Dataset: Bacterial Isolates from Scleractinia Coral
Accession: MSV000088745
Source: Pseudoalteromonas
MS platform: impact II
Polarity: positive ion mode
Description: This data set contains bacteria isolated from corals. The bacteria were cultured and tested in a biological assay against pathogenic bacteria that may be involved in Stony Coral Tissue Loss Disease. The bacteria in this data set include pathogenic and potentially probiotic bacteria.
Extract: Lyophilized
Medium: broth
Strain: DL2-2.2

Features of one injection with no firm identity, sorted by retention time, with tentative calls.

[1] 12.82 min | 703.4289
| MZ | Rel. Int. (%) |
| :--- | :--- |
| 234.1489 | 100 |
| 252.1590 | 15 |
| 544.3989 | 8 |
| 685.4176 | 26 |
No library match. Ranked ion formulas (unconfirmed): C42H59N2O7+ (100% of fragment height); C37H59N4O9+ (100% of fragment height). Precursor loses H2O to 685.4176.

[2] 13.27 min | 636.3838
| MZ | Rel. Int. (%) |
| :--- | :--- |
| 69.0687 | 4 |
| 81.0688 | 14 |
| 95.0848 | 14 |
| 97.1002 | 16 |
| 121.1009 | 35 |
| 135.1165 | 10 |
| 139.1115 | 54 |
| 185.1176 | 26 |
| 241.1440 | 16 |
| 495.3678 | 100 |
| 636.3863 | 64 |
Tentatively the lipid PE 26:2;O2 (C31H58NO10P, [M+H]+).

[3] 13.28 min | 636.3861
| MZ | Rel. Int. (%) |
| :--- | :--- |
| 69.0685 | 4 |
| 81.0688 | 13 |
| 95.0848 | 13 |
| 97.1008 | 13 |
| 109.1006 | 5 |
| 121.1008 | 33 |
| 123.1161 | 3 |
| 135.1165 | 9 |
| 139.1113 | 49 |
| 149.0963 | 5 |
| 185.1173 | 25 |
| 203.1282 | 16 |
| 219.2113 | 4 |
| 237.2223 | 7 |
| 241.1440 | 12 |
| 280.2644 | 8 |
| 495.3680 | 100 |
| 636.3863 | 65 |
Tentatively the lipid PE 26:2;O2 (C31H58NO10P, [M+H]+).

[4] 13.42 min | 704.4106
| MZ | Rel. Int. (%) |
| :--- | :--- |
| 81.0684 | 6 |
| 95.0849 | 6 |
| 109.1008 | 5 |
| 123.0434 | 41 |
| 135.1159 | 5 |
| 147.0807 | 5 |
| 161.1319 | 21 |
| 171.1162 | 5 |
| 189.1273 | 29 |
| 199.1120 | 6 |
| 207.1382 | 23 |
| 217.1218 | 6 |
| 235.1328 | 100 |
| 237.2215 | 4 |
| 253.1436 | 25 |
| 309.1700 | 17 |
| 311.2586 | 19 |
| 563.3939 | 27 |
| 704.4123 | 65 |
Tentatively the lipid PE 30:4;O3 (C35H62NO11P, [M+H]+).

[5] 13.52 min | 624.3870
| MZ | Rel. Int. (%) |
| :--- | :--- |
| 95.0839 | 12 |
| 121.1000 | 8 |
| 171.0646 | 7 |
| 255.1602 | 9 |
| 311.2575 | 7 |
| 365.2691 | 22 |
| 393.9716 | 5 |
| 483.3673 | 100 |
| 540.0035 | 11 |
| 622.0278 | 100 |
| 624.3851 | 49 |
Ion formula C30H59NO10P+; adduct and structure open.

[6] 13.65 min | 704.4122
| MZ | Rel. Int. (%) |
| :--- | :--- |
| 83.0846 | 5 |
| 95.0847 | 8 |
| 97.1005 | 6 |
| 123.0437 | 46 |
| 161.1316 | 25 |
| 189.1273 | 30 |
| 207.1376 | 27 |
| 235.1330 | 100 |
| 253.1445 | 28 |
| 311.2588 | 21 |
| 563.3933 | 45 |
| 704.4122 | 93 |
Tentatively the lipid PE 30:4;O3 (C35H62NO11P, [M+H]+).

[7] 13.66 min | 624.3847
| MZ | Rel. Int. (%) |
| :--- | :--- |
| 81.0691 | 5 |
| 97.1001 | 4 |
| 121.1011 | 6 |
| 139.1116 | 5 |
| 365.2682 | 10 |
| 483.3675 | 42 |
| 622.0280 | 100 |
Ion formula C30H59NO10P+; adduct and structure open. Some main peaks are unassigned, so the spectrum may be mixed.

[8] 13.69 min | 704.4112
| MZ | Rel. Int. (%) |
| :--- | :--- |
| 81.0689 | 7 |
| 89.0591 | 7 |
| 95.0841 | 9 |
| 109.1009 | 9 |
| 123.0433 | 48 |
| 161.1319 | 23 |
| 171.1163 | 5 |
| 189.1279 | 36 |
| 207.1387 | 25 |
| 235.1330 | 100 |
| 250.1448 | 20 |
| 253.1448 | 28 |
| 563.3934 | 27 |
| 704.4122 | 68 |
Tentatively the lipid PE 30:4;O3 (C35H62NO11P, [M+H]+).

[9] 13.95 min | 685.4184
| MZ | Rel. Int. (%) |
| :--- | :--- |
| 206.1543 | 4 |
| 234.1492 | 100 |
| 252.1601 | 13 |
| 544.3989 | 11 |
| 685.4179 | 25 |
Tentative composition C35H67KO8P+. Another ion of the same compound would help confirm this. Some main peaks are unassigned, so the spectrum may be mixed.

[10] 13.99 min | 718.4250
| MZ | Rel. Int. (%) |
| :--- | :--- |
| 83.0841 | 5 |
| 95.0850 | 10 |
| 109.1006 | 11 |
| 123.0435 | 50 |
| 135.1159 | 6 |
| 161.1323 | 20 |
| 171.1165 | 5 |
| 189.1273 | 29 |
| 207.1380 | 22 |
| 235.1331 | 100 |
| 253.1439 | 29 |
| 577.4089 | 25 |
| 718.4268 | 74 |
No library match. No formula scored well. Fragments with one fitting formula: 161.1323 C12H17+, 109.1006 C8H13+, 95.0850 C7H11+.

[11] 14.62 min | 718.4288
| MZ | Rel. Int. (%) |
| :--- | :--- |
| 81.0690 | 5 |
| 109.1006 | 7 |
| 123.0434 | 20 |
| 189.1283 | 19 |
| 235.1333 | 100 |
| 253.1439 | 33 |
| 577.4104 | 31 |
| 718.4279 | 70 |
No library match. No formula scored well. Fragments with one fitting formula: 109.1006 C8H13+, 81.0690 C6H9+.

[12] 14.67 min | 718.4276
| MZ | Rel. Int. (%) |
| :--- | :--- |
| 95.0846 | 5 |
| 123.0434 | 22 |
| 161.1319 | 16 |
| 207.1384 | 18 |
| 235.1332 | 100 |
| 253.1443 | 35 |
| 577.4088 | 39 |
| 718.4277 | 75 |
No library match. Ranked ion formulas (unconfirmed): C36H65NO11P+ (100% of fragment height). Precursor loses C2H8NO4P to 577.4088. Fragments with one fitting formula: 161.1319 C12H17+.

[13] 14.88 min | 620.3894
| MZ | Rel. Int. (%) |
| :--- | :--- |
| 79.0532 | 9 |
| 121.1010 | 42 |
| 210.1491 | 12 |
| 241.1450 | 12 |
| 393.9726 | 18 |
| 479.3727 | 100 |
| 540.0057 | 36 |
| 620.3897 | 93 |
Ion C31H59NO9P+, likely [M+H]+ of C31H58NO9P; structure open.

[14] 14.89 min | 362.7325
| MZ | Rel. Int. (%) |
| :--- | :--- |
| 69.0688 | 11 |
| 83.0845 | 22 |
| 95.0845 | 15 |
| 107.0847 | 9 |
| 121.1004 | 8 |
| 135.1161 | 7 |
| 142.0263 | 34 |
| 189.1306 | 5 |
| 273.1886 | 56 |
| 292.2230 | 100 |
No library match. No formula scored well. Fragments with one fitting formula: 95.0845 C7H11+, 83.0845 C6H11+, 69.0688 C5H9+.

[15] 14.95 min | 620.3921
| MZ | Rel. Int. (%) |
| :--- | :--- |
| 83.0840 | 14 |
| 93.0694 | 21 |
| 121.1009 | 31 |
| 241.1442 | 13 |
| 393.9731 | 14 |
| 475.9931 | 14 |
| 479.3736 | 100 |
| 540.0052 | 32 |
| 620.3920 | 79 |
Ion C31H59NO9P+, likely [M+H]+ of C31H58NO9P; structure open. Class: Glycerophospholipids.

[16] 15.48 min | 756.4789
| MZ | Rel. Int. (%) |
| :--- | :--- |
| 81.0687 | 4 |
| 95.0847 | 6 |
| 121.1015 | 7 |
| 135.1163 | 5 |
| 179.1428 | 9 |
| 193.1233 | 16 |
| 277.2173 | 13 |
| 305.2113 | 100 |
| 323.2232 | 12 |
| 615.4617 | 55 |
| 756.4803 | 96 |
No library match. No formula scored well. Fragments with one fitting formula: 121.1015 C9H13+, 95.0847 C7H11+.

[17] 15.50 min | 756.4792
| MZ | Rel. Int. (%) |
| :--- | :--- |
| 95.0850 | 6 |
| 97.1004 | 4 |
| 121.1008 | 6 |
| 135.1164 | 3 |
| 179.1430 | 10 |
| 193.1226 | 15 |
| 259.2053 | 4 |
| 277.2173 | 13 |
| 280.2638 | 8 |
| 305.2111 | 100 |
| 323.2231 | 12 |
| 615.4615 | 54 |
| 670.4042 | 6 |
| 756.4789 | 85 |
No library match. No formula scored well. Fragments with one fitting formula: 121.1008 C9H13+, 95.0850 C7H11+.

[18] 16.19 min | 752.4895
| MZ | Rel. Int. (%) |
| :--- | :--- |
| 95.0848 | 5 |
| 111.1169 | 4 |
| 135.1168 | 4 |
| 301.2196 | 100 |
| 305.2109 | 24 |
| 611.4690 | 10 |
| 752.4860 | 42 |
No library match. No formula scored well. Precursor loses C2H8NO4P to 611.4690. Fragments with one fitting formula: 95.0848 C7H11+.

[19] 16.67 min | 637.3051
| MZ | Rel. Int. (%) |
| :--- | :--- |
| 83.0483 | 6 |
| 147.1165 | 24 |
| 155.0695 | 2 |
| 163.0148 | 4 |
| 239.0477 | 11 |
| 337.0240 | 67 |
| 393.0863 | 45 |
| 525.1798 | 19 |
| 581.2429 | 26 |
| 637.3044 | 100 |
[M+H]+ of C33H50O8P2; best candidate, uncertain: CC(C)(C)c1ccc(OP2(=O)OCC3(CO2)COP(=O)(Oc2ccc(C(C)(C)C)cc2C(C)(C)C)OC3)c(C(C)(C)C)c1.
Candidates for C33H50O8P2 [M+H]+, with the chance of each: CC(C)(C)c1ccc(OP2(=O)OCC3(CO2)COP(=O)(Oc2ccc(C(C)(C)C)cc2C(C)(C)C)OC3)c(C(C)(C)C)c1, p=63%; something else, p=37%

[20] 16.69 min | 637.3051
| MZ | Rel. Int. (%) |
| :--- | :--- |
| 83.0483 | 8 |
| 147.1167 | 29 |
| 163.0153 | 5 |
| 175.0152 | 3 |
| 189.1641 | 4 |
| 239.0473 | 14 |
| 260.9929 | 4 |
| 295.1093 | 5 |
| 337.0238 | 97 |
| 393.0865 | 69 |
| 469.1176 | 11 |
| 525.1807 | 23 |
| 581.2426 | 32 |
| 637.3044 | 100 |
[M+H]+ of C33H50O8P2; best candidate, uncertain: CC(C)(C)c1ccc(OP2(=O)OCC3(CO2)COP(=O)(Oc2ccc(C(C)(C)C)cc2C(C)(C)C)OC3)c(C(C)(C)C)c1.
Candidates for C33H50O8P2 [M+H]+, with the chance of each: CC(C)(C)c1ccc(OP2(=O)OCC3(CO2)COP(=O)(Oc2ccc(C(C)(C)C)cc2C(C)(C)C)OC3)c(C(C)(C)C)c1, p=63%; something else, p=37%

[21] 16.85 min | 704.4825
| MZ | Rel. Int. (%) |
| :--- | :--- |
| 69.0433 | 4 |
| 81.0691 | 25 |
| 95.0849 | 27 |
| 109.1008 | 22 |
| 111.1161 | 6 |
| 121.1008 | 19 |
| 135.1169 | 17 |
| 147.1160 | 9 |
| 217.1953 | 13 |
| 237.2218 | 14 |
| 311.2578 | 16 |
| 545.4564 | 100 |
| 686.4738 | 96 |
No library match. Ranked ion formulas (unconfirmed): C37H71NO9P+ (91% of fragment height); C39H66N3O8+ (94% of fragment height). If right, neutral C37H70NO9P, [M+H]+. Fragments with one fitting formula: 109.1008 C8H13+, 95.0849 C7H11+, 81.0691 C6H9+.

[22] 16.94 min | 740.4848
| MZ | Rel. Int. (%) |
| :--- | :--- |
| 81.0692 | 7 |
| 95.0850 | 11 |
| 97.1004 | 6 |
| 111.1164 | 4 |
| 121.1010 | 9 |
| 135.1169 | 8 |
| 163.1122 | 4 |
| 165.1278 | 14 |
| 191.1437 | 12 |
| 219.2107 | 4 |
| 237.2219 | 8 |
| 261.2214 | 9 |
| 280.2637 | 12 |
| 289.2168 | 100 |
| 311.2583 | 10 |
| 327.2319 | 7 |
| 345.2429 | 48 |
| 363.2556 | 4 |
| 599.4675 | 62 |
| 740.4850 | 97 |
Tentative composition C40H71NO9P+.
